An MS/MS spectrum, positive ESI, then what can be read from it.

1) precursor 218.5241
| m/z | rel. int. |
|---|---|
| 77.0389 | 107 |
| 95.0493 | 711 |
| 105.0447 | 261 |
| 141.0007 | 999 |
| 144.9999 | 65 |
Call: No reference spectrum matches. Formula: undetermined. Observed at 277 s. CE 30.

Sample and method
Sample origin: Arabidopsis thaliana
Acquired on: Thermo Q Exactive HF hybrid Orbitrap
Run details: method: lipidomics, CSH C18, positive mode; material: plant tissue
Title: Arabidopsis Nit1 knockout metabolomics
